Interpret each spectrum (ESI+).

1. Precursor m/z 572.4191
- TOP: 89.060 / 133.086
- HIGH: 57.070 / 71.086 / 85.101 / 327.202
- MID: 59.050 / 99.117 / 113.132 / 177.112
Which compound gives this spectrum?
By mass alone: 133.086 C6H13O3+, 113.132 C8H17+, 99.117 C7H15+, 89.060 C4H9O2+, 85.101 C6H13+, 71.086 C5H11+, 59.050 C3H7O+, 57.070 C4H9+. Retention 7.0 min.

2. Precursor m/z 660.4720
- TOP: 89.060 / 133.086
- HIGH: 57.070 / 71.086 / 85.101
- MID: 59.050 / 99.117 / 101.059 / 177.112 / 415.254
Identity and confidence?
By mass alone: 133.086 C6H13O3+, 101.059 C5H9O2+, 99.117 C7H15+, 89.060 C4H9O2+, 85.101 C6H13+, 71.086 C5H11+, 59.050 C3H7O+, 57.070 C4H9+. Retention 6.9 min.

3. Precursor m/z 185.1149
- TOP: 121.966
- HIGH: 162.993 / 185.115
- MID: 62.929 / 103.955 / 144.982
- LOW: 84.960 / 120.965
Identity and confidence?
Reads as inorganic or metal-containing ion. Retention 6.9 min.

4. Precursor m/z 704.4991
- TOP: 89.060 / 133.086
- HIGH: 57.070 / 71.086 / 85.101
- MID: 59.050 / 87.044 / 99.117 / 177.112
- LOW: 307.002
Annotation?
By mass alone: 133.086 C6H13O3+, 99.117 C7H15+, 89.060 C4H9O2+, 87.044 C4H7O2+, 85.101 C6H13+, 71.086 C5H11+, 59.050 C3H7O+, 57.070 C4H9+. Retention 6.9 min.

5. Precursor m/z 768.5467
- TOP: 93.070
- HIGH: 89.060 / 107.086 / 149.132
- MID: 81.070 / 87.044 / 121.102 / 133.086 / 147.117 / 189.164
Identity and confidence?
By mass alone: 149.132 C11H17+, 147.117 C11H15+, 133.086 C6H13O3+, 121.102 C9H13+, 107.086 C8H11+, 93.070 C7H9+, 89.060 C4H9O2+, 87.044 C4H7O2+, 81.070 C6H9+. Retention 6.9 min.

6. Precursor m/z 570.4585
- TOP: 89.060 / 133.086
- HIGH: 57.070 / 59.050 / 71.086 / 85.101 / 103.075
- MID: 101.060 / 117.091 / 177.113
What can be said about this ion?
Tentatively CCCCCCCCCCCCCOCCOCCOCCOCCOCCOCCOCCOCCO or a related isomer (C29H60O9, [M+NH4]+). Likely class: Organooxygen compounds. Retention 7.4 min.
Structure candidates for C29H60O9 [M+NH4]+, most likely first: CCCCCCCCCCCCCOCCOCCOCCOCCOCCOCCOCCOCCO (51%) | CC(C)CCCCCCCCCCOCCOCCOCCOCCOCCOCCOCCOCCO (5%) | CCCCCCCCCCCC(C)OCCOCCOCCOCCOCCOCCOCCOCCO (4%) | something else (40%)
Fragment ions: 57.070 C4H9+ | 59.050 C3H7O+ | 71.086 C5H11+ | 85.101 C6H13+ | 89.060 C4H9O2+ | 101.060 C5H9O2+ | 103.075 C5H11O2+ | 117.091 C6H13O2+ | 133.086 C6H13O3+ | 177.113 C8H17O4+

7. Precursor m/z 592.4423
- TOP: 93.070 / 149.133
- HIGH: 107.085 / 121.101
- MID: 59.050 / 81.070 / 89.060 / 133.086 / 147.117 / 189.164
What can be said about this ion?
Candidate ion formulas, none certain: C31H62NO9+ (score 0.79, explains 95%). Under C31H62NO9+: fragments: 189.164 C14H21+, 149.133 C11H17+, 147.117 C11H15+, 121.101 C9H13+, 107.085 C8H11+, 93.070 C7H9+, 81.070 C6H9+, 59.050 C3H7O+. Retention 7.0 min.

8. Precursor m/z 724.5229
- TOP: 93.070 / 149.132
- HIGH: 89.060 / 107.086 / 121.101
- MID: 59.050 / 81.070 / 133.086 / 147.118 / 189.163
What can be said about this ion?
By mass alone: 149.132 C11H17+, 133.086 C6H13O3+, 121.101 C9H13+, 107.086 C8H11+, 93.070 C7H9+, 89.060 C4H9O2+, 81.070 C6H9+, 59.050 C3H7O+. Retention 6.9 min.

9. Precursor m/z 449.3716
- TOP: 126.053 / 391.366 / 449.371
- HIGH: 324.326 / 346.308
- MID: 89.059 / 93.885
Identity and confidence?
Tentatively carboxymethyl-dimethyl-[3-(octadecanoylamino)propyl]azanium, CCCCCCCCCCCCCCCCCC(=O)NCCC[N+](C)(C)CC(=O)[O-] or a related isomer (C25H50N2O3, [M+Na]+). Retention 6.9 min.
Structure candidates for C25H50N2O3 [M+Na]+, most likely first: carboxymethyl-dimethyl-[3-(octadecanoylamino)propyl]azanium, CCCCCCCCCCCCCCCCCC(=O)NCCC[N+](C)(C)CC(=O)[O-] (58%) | something else (42%)
Fragment ions: 126.053 C4H9NNaO2+ | 324.326 C21H42NO+ | 346.308 C21H41NNaO+ | 391.366 C23H48N2NaO+ (loss of C2H2O2) | 449.371 precursor

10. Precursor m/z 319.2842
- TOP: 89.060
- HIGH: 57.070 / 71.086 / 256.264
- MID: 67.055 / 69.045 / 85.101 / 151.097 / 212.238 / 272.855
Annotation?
Tentatively Triethylene Glycol Monododecyl Ether, CCCCCCCCCCCCOCCOCCOCCO or a related isomer (C18H38O4, [M+H]+). Likely class: Organooxygen compounds. Retention 7.1 min.
Structure candidates for C18H38O4 [M+H]+, most likely first: Triethylene Glycol Monododecyl Ether, CCCCCCCCCCCCOCCOCCOCCO (38%) | 2-[2-[2-(5-methylundecoxy)ethoxy]ethoxy]ethanol, CCCCCCC(C)CCCCOCCOCCOCCO (8%) | 2-[2-[2-(2-methylundecoxy)ethoxy]ethoxy]ethanol, CCCCCCCCCC(C)COCCOCCOCCO (4%) | 2-[2-[2-(3-methylundecoxy)ethoxy]ethoxy]ethanol, CCCCCCCCC(C)CCOCCOCCOCCO (3%) | 2-[2-[2-(10-methylundecoxy)ethoxy]ethoxy]ethanol, CC(C)CCCCCCCCCOCCOCCOCCO (3%) | something else (44%)
Fragment ions: 57.070 C4H9+ | 67.055 C5H7+ | 71.086 C5H11+ | 85.101 C6H13+ | 151.097 C6H15O4+

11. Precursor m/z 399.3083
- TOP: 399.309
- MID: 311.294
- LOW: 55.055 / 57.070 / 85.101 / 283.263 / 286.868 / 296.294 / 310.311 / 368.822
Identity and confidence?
Tentatively 2-[2-[2-(2-tridecoxyethoxy)ethoxy]ethoxy]ethanol, CCCCCCCCCCCCCOCCOCCOCCOCCO or a related isomer (C21H44O5, [M+Na]+). Likely class: Organooxygen compounds. This ion alone may not settle the call. Retention 7.4 min.
Fragment ions: 55.055 C4H7+ | 57.070 C4H9+ | 85.101 C6H13+ | 283.263 C18H35O2+ | 311.294 C20H39O2+ (loss of CH5NaO3) | 399.309 precursor

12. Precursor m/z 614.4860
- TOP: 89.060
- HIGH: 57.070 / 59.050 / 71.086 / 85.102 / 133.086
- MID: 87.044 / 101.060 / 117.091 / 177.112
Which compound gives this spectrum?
Tentatively CCCCCCCCCCCCCOCCOCCOCCOCCOCCOCCOCCOCCOCCO or a related isomer (C31H64O10, [M+NH4]+). Likely class: Organooxygen compounds. Retention 7.2 min.
Structure candidates for C31H64O10 [M+NH4]+, most likely first: CCCCCCCCCCCCCOCCOCCOCCOCCOCCOCCOCCOCCOCCO (9%) | CCCCCCCCCCOCC(C)OCC(C)OCC(C)OCCOCCOCCOCCOCCOCCO (7%) | CCCCCCCOCC(C)OCC(C)OCC(C)OCC(C)OCC(C)OCC(C)OCCOCCOCCO (in silico) (5%) | something else (79%)
Fragment ions: 57.070 C4H9+ | 59.050 C3H7O+ | 71.086 C5H11+ | 85.102 C6H13+ | 87.044 C4H7O2+ | 89.060 C4H9O2+ | 101.060 C5H9O2+ | 117.091 C6H13O2+ | 133.086 C6H13O3+ | 177.112 C8H17O4+

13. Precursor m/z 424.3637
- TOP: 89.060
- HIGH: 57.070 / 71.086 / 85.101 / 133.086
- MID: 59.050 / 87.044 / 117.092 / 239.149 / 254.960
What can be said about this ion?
Likely Laureth-5, CCCCCCCCCCCCOCCOCCOCCOCCOCCO or a close isomer (C22H46O6, [M+NH4]+). Likely class: Organooxygen compounds. Retention 7.1 min.
Structure candidates for C22H46O6 [M+NH4]+, most likely first: Laureth-5, CCCCCCCCCCCCOCCOCCOCCOCCOCCO (71%) | something else (29%)
Fragment ions: 57.070 C4H9+ | 59.050 C3H7O+ | 71.086 C5H11+ | 85.101 C6H13+ | 87.044 C4H7O2+ | 117.092 C6H13O2+ | 239.149 C10H23O6+

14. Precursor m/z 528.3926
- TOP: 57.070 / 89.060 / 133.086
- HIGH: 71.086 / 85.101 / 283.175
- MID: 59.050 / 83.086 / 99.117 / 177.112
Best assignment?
By mass alone: 133.086 C6H13O3+, 99.117 C7H15+, 89.060 C4H9O2+, 85.101 C6H13+, 83.086 C6H11+, 71.086 C5H11+, 59.050 C3H7O+, 57.070 C4H9+. Retention 7.0 min.

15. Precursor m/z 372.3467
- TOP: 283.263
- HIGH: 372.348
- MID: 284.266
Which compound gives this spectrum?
Likely 2-hexadecanoyloxyethyl-(2-hydroxyethyl)-dimethylazanium, CCCCCCCCCCCCCCCC(=O)OCC[N+](C)(C)CCO or a close isomer (C22H46NO3, [M]+). Retention 7.0 min.
Structure candidates for C22H46NO3 [M]+, most likely first: 2-hexadecanoyloxyethyl-(2-hydroxyethyl)-dimethylazanium, CCCCCCCCCCCCCCCC(=O)OCC[N+](C)(C)CCO (79%) | something else (21%)
Fragment ions: 283.263 C18H35O2+ (loss of C4H11NO) | 372.348 precursor

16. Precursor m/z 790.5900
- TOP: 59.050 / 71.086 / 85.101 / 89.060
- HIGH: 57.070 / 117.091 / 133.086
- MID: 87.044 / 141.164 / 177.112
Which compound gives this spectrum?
Likely formula C39H80O14 ([M+NH4]+, ion C39H84NO14+). Retention 7.2 min.
Structure candidates for C39H80O14 [M+NH4]+, most likely first: CCCCCCCCCCOCC(C)OCC(C)OCC(C)OCCOCCOCCOCCOCCOCCOCCOCCOCCOCCO (in silico) (15%) | CCCCCCCCCCCCCOCCOCCOCCOCCOCCOCCOCCOCCOCCOCCOCCOCCOCCO (3%) | something else (82%)
Fragment ions: 57.070 C4H9+ | 59.050 C3H7O+ | 71.086 C5H11+ | 85.101 C6H13+ | 87.044 C4H7O2+ | 89.060 C4H9O2+ | 117.091 C6H13O2+ | 133.086 C6H13O3+ | 141.164 C10H21+ | 177.112 C8H17O4+

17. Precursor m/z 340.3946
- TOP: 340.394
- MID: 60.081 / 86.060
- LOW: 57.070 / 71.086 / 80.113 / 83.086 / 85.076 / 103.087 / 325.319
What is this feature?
By mass alone: 103.087 C4H11N2O+, 86.060 C4H8NO+, 85.076 C4H9N2+, 83.086 C6H11+, 71.086 C5H11+, 60.081 C3H10N+, 57.070 C4H9+. Retention 7.1 min.

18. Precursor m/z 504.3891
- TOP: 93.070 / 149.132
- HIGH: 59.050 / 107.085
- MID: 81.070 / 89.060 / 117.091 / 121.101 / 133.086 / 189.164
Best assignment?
Tentative composition C27H54NO7+. The call may need more than this one scan. Retention 7.0 min.
Fragment ions: 59.050 C3H7O+ | 81.070 C6H9+ | 93.070 C7H9+ | 107.085 C8H11+ | 117.091 C6H13O2+ | 121.101 C9H13+ | 149.132 C11H17+ | 189.164 C14H21+

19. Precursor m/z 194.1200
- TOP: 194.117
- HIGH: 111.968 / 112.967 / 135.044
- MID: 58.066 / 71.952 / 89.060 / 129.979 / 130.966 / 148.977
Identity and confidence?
Likely formula C11H15NO2 ([M+H]+, ion C11H16NO2+). Retention 7.0 min.

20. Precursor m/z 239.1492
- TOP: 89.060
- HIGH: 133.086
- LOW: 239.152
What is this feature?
Likely pentaethylene glycol, OCCOCCOCCOCCOCCO or a close isomer (C10H22O6, [M+H]+). Likely class: Organooxygen compounds. Retention 7.4 min.
Structure candidates for C10H22O6 [M+H]+, most likely first: pentaethylene glycol, OCCOCCOCCOCCOCCO (44%) | something else (56%)
Fragment ions: 89.060 C4H9O2+ | 133.086 C6H13O3+

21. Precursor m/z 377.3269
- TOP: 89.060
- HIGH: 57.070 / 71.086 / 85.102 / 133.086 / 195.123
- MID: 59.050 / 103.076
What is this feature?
Tentatively 2-[2-[2-(2-tridecoxyethoxy)ethoxy]ethoxy]ethanol, CCCCCCCCCCCCCOCCOCCOCCOCCO or a related isomer (C21H44O5, [M+H]+). Likely class: Organooxygen compounds. Retention 7.4 min.
Structure candidates for C21H44O5 [M+H]+, most likely first: 2-[2-[2-(2-tridecoxyethoxy)ethoxy]ethoxy]ethanol, CCCCCCCCCCCCCOCCOCCOCCOCCO (58%) | something else (42%)
Fragment ions: 57.070 C4H9+ | 59.050 C3H7O+ | 71.086 C5H11+ | 85.102 C6H13+ | 103.076 C5H11O2+ | 195.123 C8H19O5+

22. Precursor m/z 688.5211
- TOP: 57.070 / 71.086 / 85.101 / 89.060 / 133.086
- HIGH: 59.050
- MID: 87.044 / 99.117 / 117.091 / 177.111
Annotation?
Tentatively CCCCCCCCCCCCOCCOCCOCCOCCOCCOCCOCCOCCOCCOCCOCCO or a related isomer (C34H70O12, [M+NH4]+). Likely class: Organooxygen compounds. Retention 6.9 min.
Structure candidates for C34H70O12 [M+NH4]+, most likely first: CCCCCCCCCCCCOCCOCCOCCOCCOCCOCCOCCOCCOCCOCCOCCO (55%) | something else (45%)
Fragment ions: 57.070 C4H9+ | 59.050 C3H7O+ | 71.086 C5H11+ | 85.101 C6H13+ | 87.044 C4H7O2+ | 89.060 C4H9O2+ | 99.117 C7H15+ | 117.091 C6H13O2+ | 133.086 C6H13O3+ | 177.111 C8H17O4+

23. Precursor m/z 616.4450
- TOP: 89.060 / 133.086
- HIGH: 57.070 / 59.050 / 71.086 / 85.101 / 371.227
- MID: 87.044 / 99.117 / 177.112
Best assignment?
By mass alone: 133.086 C6H13O3+, 99.117 C7H15+, 89.060 C4H9O2+, 87.044 C4H7O2+, 85.101 C6H13+, 71.086 C5H11+, 59.050 C3H7O+, 57.070 C4H9+. Retention 6.9 min.

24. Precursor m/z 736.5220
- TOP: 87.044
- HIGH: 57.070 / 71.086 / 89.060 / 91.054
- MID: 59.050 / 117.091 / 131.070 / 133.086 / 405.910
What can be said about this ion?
By mass alone: 133.086 C6H13O3+, 131.070 C6H11O3+, 117.091 C6H13O2+, 91.054 C7H7+, 89.060 C4H9O2+, 87.044 C4H7O2+, 71.086 C5H11+, 59.050 C3H7O+, 57.070 C4H9+. Candidate ion formulas, none certain: C38H74NO12+ (score 0.11, explains 93%). Retention 7.3 min.

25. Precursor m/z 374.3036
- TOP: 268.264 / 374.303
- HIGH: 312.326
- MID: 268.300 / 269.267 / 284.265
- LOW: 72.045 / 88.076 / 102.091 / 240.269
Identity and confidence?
By mass alone: 102.091 C5H12NO+, 88.076 C4H10NO+, 72.045 C3H6NO+. Retention 7.2 min.

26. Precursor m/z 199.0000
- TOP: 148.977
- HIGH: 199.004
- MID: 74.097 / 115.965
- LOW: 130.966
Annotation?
Reads as inorganic or metal-containing ion. Retention 7.4 min.

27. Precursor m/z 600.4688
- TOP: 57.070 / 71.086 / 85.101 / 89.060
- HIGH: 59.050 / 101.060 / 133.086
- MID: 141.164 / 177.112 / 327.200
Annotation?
Tentatively CCCCCCCCCCOCC(C)OCC(C)OCCOCCOCCOCCOCCOCCOCCO or a related isomer (C30H62O10, [M+NH4]+). Likely class: Organooxygen compounds. Retention 6.9 min.
Structure candidates for C30H62O10 [M+NH4]+, most likely first: CCCCCCCCCCOCC(C)OCC(C)OCCOCCOCCOCCOCCOCCOCCO (65%) | Polidocanol, CCCCCCCCCCCCOCCOCCOCCOCCOCCOCCOCCOCCOCCO (7%) | something else (28%)
Fragment ions: 57.070 C4H9+ | 59.050 C3H7O+ | 71.086 C5H11+ | 85.101 C6H13+ | 89.060 C4H9O2+ | 101.060 C5H9O2+ | 133.086 C6H13O3+ | 141.164 C10H21+ | 177.112 C8H17O4+

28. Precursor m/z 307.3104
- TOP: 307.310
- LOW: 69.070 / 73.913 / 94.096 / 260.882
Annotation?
Tentative composition C20H39N2+. Retention 7.3 min.

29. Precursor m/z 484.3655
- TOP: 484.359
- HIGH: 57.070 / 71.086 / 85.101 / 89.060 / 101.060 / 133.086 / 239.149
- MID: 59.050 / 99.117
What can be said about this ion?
By mass alone: 133.086 C6H13O3+, 101.060 C5H9O2+, 99.117 C7H15+, 89.060 C4H9O2+, 85.101 C6H13+, 71.086 C5H11+, 59.050 C3H7O+, 57.070 C4H9+. Retention 7.1 min.

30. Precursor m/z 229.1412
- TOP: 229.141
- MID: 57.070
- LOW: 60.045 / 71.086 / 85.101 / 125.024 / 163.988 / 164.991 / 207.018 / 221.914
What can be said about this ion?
Tentative composition C10H22NaO4+. The call may need more than this one scan. Retention 7.2 min.

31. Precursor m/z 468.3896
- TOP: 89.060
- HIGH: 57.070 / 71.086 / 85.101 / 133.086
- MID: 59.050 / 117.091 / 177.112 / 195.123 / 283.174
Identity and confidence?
Tentatively Hexaethylene glycol monododecyl ether, CCCCCCCCCCCCOCCOCCOCCOCCOCCOCCO or a related isomer (C24H50O7, [M+NH4]+). Likely class: Organooxygen compounds. Retention 7.0 min.
Structure candidates for C24H50O7 [M+NH4]+, most likely first: Hexaethylene glycol monododecyl ether, CCCCCCCCCCCCOCCOCCOCCOCCOCCOCCO (56%) | something else (44%)
Fragment ions: 57.070 C4H9+ | 59.050 C3H7O+ | 71.086 C5H11+ | 85.101 C6H13+ | 117.091 C6H13O2+ | 195.123 C8H19O5+ | 283.174 C12H27O7+

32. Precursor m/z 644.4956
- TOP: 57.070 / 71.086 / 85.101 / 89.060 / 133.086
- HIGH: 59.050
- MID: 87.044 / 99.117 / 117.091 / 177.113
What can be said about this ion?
Tentatively CCCCCCCCCCCCOCCOCCOCCOCCOCCOCCOCCOCCOCCOCCO or a related isomer (C32H66O11, [M+NH4]+). Likely class: Organooxygen compounds. Retention 6.9 min.
Structure candidates for C32H66O11 [M+NH4]+, most likely first: CCCCCCCCCCCCOCCOCCOCCOCCOCCOCCOCCOCCOCCOCCO (52%) | something else (48%)
Fragment ions: 57.070 C4H9+ | 59.050 C3H7O+ | 71.086 C5H11+ | 85.101 C6H13+ | 87.044 C4H7O2+ | 89.060 C4H9O2+ | 99.117 C7H15+ | 117.091 C6H13O2+ | 133.086 C6H13O3+ | 177.113 C8H17O4+

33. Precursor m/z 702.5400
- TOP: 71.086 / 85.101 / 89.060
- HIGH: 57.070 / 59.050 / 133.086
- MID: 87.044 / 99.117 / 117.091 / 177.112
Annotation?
By mass alone: 133.086 C6H13O3+, 117.091 C6H13O2+, 99.117 C7H15+, 89.060 C4H9O2+, 87.044 C4H7O2+, 85.101 C6H13+, 71.086 C5H11+, 59.050 C3H7O+, 57.070 C4H9+. Retention 7.2 min.

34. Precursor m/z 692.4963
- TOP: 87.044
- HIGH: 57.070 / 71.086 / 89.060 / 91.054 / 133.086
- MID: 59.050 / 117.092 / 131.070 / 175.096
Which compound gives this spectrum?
By mass alone: 133.086 C6H13O3+, 131.070 C6H11O3+, 117.092 C6H13O2+, 91.054 C7H7+, 89.060 C4H9O2+, 87.044 C4H7O2+, 71.086 C5H11+, 59.050 C3H7O+, 57.070 C4H9+. Retention 7.3 min.

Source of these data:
Instrument: Q Exactive
Preparation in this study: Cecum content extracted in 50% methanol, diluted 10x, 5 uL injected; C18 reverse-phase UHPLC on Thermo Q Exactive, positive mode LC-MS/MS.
This injection: method: C18 reverse phase, positive mode, Q Exactive; material: standard mix; run type: standard
Dataset: CMI - SEED - Cecum Metabolomics
